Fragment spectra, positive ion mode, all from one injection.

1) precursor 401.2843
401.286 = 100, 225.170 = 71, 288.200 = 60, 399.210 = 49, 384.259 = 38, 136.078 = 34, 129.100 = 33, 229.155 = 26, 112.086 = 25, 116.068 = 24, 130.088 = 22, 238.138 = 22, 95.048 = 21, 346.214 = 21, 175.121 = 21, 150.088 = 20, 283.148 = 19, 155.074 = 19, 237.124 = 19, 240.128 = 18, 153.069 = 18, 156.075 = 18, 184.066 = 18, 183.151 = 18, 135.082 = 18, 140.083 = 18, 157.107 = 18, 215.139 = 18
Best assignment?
Mass differences fit NH3 to 384.259. By mass alone: 130.088 C6H12NO2+. Retention 139 s.

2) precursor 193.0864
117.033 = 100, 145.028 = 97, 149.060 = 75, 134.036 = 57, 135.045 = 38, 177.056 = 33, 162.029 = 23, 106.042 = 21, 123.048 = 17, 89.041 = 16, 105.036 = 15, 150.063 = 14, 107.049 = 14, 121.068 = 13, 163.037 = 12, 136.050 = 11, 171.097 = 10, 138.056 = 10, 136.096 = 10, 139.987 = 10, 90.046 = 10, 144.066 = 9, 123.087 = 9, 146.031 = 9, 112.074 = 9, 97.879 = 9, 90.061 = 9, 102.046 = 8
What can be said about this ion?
C11H13O3+; most likely C11H12O3 as [M+H]+. No structure assigned. (p = 0.81). Retention 228 s.
Peak assignments: 107.049 = C7H7O+ (C4H6O2 lost); 117.033 = C8H5O+ (C3H8O2 lost); 135.045 = C8H7O2+ (C3H6O lost); 145.028 = C9H5O2+ (C2H8O lost); 149.060 = C9H9O2+ (C2H4O lost); 177.056 = C10H9O3+ (CH4 lost)

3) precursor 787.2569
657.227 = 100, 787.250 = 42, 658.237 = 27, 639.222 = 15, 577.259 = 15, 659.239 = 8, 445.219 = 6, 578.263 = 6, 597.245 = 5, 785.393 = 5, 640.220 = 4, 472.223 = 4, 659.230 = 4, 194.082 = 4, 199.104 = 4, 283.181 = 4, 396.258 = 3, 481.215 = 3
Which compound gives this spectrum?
Tentative composition C31H44N6O16P+. Retention 175 s.

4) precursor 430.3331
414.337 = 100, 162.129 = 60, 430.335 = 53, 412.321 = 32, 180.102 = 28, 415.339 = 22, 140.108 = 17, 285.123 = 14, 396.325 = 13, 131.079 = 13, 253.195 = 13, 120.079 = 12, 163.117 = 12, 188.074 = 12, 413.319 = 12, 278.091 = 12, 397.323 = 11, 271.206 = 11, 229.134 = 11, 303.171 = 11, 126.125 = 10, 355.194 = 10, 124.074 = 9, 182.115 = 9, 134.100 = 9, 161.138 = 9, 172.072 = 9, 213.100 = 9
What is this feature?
Tentative composition C27H44NO3+. Retention 273 s.

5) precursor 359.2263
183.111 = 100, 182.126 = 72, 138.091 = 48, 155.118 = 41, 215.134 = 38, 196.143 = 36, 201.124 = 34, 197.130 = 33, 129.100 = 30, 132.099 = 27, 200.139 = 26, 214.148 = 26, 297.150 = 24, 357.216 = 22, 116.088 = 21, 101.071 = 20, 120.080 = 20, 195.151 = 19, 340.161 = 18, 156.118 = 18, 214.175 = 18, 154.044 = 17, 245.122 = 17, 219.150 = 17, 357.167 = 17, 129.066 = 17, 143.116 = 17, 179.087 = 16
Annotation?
By mass alone: 101.071 C4H9N2O+. Retention 141 s.

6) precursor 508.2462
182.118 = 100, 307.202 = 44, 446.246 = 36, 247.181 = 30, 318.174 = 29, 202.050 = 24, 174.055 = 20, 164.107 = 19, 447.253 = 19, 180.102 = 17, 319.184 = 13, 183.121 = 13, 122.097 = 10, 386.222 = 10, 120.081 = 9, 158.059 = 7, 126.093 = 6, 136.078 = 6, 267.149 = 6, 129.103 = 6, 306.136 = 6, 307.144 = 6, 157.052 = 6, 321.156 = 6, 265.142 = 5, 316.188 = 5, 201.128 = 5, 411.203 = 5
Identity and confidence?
By mass alone: 126.093 C7H12NO+, 122.097 C8H12N+. Retention 268 s.

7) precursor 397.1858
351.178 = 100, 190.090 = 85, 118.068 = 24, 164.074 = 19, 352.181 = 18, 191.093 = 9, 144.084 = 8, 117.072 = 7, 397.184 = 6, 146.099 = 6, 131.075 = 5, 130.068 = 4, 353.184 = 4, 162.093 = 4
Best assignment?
Tentative formulas, best first: C16H33N2O5S2+ 0.14. Mass differences fit CH2O2 to 351.178. Retention 263 s.

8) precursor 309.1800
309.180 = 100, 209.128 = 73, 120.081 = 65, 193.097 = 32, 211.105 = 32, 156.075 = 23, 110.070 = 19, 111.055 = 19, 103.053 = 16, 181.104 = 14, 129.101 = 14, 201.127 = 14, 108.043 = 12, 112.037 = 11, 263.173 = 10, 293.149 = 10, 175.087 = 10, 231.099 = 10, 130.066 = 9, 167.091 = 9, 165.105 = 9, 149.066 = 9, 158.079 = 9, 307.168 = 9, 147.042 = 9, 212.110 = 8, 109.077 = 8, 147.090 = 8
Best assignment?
Tentative composition C16H25N2O4+. A better scan would help confirm this. (p = 0.68). Retention 177 s.
Peak assignments: 103.053 = C8H7+; 109.077 = C6H9N2+; 111.055 = C5H7N2O+; 120.081 = C8H10N+; 129.101 = C6H13N2O+; 130.066 = C9H8N+; 147.042 = C9H7O2+; 175.087 = C10H11N2O+; 193.097 = C10H13N2O2+; 201.127 = C14H17O+; 209.128 = C11H17N2O2+; 231.099 = C14H15O3+ (C2H10N2O lost); 263.173 = C15H23N2O2+ (CH2O2 lost); 293.149 = C15H21N2O4+ (CH4 lost); 309.180 = C16H25N2O4+ (precursor)

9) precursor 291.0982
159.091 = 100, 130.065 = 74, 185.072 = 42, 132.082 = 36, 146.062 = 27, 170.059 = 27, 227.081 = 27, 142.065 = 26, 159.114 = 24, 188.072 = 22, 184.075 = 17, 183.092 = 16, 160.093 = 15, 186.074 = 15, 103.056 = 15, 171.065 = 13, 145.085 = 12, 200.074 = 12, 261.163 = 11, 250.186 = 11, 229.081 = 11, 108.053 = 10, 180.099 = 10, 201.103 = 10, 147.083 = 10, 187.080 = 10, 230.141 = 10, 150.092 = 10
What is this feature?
[M+H]+ of C14H14N2O5; best candidate, uncertain: Malonyltryptophan, O=C(O)CC(=O)NC(Cc1c[nH]c2ccccc12)C(=O)O. (p = 0.59). Retention 231 s.
Peak assignments: 103.056 = C8H7+; 130.065 = C9H8N+; 132.082 = C9H10N+; 142.065 = C10H8N+; 146.062 = C9H8NO+; 150.092 = C9H12NO+; 159.091 = C10H11N2+; 170.059 = C11H8NO+; 183.092 = C12H11N2+; 184.075 = C12H10NO+; 185.072 = C11H9N2O+; 188.072 = C11H10NO2+; 201.103 = C12H13N2O+ (C2H2O4 lost); 227.081 = C13H11N2O2+ (CH2O2 + H2O lost)
Chance of each structure for C14H14N2O5 [M+H]+: Malonyltryptophan, O=C(O)CC(=O)NC(Cc1c[nH]c2ccccc12)C(=O)O (0.59); not listed (0.41)

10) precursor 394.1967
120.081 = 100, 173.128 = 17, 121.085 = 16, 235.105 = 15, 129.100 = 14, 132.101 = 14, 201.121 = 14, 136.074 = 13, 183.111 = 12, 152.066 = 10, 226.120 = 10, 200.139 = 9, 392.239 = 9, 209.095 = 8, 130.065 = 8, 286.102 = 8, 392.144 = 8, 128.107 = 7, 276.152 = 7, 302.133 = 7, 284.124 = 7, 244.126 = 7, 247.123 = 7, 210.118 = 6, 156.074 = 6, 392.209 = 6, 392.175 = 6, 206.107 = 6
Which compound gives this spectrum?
Tentative composition C19H28N3O6+. (p = 0.58). Retention 244 s.
Peak assignments: 120.081 = C8H10N+; 128.107 = C7H14NO+; 130.065 = C9H8N+; 132.101 = C6H14NO2+; 136.074 = C8H10NO+; 152.066 = C3H10N3O4+; 173.128 = C8H17N2O2+; 183.111 = C9H15N2O2+; 200.139 = C9H18N3O2+; 201.121 = C9H17N2O3+; 226.120 = C10H16N3O3+; 247.123 = C17H15N2+; 276.152 = C18H18N3+; 284.124 = C12H18N3O5+; 286.102 = C11H16N3O6+; 302.133 = C12H20N3O6+ (C7H8 lost)
Chance of each structure for C19H27N3O6 [M+H]+: Phe-Asp-Ile, CCC(C)C(NC(=O)C(CC(=O)O)NC(=O)C(N)Cc1ccccc1)C(=O)O (0.21); Phe-Asp-Leu, CC(C)CC(NC(=O)C(CC(=O)O)NC(=O)C(N)Cc1ccccc1)C(=O)O (0.04); not listed (0.75)

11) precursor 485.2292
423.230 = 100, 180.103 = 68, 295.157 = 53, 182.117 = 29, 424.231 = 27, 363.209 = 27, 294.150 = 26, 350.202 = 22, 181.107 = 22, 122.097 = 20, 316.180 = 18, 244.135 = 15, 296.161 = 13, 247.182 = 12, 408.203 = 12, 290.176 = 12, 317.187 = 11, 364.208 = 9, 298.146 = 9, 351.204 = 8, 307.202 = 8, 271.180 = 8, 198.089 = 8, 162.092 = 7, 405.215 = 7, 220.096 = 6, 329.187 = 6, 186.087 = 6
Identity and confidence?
Tentative formulas, best first: C26H33N2O7+ 0.12. By mass alone: 122.097 C8H12N+. Retention 205 s.

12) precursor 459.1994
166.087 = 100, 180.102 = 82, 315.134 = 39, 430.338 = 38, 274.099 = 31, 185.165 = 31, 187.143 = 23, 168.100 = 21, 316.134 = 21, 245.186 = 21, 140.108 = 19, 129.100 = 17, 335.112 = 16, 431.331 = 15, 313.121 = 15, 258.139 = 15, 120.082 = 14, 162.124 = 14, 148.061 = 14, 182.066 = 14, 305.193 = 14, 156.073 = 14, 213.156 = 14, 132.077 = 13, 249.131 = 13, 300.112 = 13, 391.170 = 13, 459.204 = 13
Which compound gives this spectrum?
Not annotated. Retention 272 s.

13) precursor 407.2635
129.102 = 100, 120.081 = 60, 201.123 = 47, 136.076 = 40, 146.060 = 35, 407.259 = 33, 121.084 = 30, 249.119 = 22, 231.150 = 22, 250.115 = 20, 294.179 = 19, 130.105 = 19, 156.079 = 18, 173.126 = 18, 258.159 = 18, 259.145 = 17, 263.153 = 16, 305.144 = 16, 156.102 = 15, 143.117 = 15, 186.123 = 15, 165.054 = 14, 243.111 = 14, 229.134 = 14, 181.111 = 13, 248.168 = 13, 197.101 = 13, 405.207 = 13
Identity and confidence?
C21H35N4O4+; most likely C21H34N4O4 as [M+H]+. No structure assigned. A better scan would help confirm this. (p = 0.74). Retention 176 s.
Peak assignments: 120.081 = C8H10N+; 129.102 = C6H13N2O+; 136.076 = C8H10NO+; 143.117 = C7H15N2O+; 146.060 = C9H8NO+; 156.102 = C8H14NO2+; 165.054 = C9H9O3+; 186.123 = C8H16N3O2+; 197.101 = C8H13N4O2+; 201.123 = C9H17N2O3+; 229.134 = C14H17N2O+; 231.150 = C14H19N2O+; 243.111 = C9H15N4O4+; 258.159 = C15H20N3O+; 259.145 = C15H19N2O2+; 294.179 = C15H24N3O3+
Chance of each structure for C21H34N4O4 [M+H]+: Lys-Phe-Leu, CC(C)CC(NC(=O)C(Cc1ccccc1)NC(=O)C(N)CCCCN)C(=O)O (0.15); Lys-Phe-Ile, CCC(C)C(NC(=O)C(Cc1ccccc1)NC(=O)C(N)CCCCN)C(=O)O (0.06); not listed (0.79)

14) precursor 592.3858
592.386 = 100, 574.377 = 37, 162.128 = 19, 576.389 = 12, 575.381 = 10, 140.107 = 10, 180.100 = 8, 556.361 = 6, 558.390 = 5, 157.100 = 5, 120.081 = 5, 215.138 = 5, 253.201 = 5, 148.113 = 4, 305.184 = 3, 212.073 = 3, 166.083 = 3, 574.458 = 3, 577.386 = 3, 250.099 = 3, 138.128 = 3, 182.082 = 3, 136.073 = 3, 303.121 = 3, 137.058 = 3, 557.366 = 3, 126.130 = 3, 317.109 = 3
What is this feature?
Tentative composition C33H54NO8+. (p = 0.55). Retention 271 s.
Peak assignments: 120.081 = C8H10N+; 126.130 = C8H16N+; 138.128 = C9H16N+; 140.107 = C8H14NO+; 148.113 = C10H14N+; 157.100 = C12H13+; 162.128 = C11H16N+; 182.082 = C9H12NO3+; 212.073 = C13H10NO2+; 303.121 = C17H19O5+; 556.361 = C33H50NO6+ (2 H2O lost); 574.377 = C33H52NO7+ (H2O lost); 592.386 = C33H54NO8+ (precursor)

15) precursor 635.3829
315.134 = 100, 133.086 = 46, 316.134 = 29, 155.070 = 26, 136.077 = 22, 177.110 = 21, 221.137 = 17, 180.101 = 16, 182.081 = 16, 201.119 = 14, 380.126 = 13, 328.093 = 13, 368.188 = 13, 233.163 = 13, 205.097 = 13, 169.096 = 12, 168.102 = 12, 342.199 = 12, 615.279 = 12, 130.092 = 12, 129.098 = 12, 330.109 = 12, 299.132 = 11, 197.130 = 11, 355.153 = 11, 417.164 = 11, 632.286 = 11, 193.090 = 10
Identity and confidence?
The ion is C28H59O15+. A better scan would help confirm this. Much of the strong signal is not assigned to this ion. Retention 252 s.

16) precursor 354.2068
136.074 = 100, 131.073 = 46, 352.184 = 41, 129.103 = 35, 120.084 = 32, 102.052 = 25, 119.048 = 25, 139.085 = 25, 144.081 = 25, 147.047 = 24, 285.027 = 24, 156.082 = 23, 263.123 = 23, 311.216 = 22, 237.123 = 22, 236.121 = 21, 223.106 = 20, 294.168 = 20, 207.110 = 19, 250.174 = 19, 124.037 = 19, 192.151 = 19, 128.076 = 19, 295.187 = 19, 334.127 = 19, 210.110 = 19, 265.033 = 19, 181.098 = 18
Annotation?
Mass differences fit C6H10O5 to 192.151. By mass alone: 144.081 C10H10N+. Retention 102 s.

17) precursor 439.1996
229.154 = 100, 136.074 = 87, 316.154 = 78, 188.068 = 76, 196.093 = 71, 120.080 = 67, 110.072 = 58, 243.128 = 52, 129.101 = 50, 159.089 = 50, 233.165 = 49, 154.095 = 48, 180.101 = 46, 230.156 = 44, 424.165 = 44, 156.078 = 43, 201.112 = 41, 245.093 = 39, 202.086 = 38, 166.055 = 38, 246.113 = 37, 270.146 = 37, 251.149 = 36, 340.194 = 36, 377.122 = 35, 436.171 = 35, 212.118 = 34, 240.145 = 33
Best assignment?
Tentatively CC(N)C(=O)NC(Cc1ccc(O)cc1)C(=O)NC(Cc1c[nH]c2ccccc12)C(=O)O or a related isomer (C23H26N4O5, [M+H]+). A better scan would help confirm this. (p = 0.52). Retention 233 s.
Peak assignments: 110.072 = C5H8N3+; 120.080 = C8H10N+; 129.101 = C6H13N2O+; 180.101 = C10H14NO2+; 196.093 = C5H14N3O5+; 202.086 = C12H12NO2+; 212.118 = C13H14N3+; 229.154 = C11H21N2O3+; 233.165 = C14H21N2O+; 245.093 = C13H13N2O3+; 246.113 = C14H16NO3+; 251.149 = C12H19N4O2+; 270.146 = C12H20N3O4+; 316.154 = C18H22NO4+; 340.194 = C21H26NO3+ (C2HN3O2 lost); 377.122 = C20H17N4O4+ (C3H10O lost)
Chance of each structure for C23H26N4O5 [M+H]+: CC(N)C(=O)NC(Cc1ccc(O)cc1)C(=O)NC(Cc1c[nH]c2ccccc12)C(=O)O (0.36); not listed (0.64)

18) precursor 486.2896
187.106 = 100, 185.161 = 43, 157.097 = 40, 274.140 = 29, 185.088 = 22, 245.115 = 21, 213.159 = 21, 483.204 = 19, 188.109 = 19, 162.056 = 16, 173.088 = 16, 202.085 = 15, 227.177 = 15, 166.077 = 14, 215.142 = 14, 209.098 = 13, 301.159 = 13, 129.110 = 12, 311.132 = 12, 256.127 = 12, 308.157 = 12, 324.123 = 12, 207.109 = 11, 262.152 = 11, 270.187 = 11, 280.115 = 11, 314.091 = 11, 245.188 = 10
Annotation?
C22H40N5O7+; most likely C22H39N5O7 as [M+H]+. No structure assigned. A better scan would help confirm this. (p = 0.79). Retention 131 s.
Peak assignments: 157.097 = C7H13N2O2+; 162.056 = C9H8NO2+; 202.085 = C12H12NO2+; 207.109 = C6H15N4O4+; 209.098 = C15H13O+; 227.177 = C12H23N2O2+; 245.115 = C10H17N2O5+; 262.152 = C9H20N5O4+; 274.140 = C11H20N3O5+; 280.115 = C9H18N3O7+; 308.157 = C10H22N5O6+
Chance of each structure for C22H39N5O7 [M+H]+: CC(C)CC(NC(=O)C(N)C(C)C)C(=O)NC(CO)C(=O)N1CCCC1C(=O)NC(C)C(=O)O (0.25); CCC(C)C(NC(=O)C(N)C(C)C)C(=O)NC(CO)C(=O)N1CCCC1C(=O)NC(C)C(=O)O (in silico) (0.04); not listed (0.71)

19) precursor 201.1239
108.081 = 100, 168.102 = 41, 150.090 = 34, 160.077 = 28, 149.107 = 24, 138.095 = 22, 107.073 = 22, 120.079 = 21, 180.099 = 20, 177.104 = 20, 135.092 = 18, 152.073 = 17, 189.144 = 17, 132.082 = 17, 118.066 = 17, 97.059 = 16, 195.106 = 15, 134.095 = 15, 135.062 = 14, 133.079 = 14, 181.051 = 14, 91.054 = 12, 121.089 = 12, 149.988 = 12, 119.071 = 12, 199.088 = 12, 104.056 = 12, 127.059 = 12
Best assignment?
Tentative composition C9H17N2O3+. May be an in-source fragment. Retention 210 s.

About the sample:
Organisms in the study include: Homo sapiens, Rattus norvegicus
MS platform: maXis
Preparation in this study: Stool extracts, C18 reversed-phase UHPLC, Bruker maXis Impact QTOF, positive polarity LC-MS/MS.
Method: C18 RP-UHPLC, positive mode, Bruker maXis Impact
Material: stool
Study: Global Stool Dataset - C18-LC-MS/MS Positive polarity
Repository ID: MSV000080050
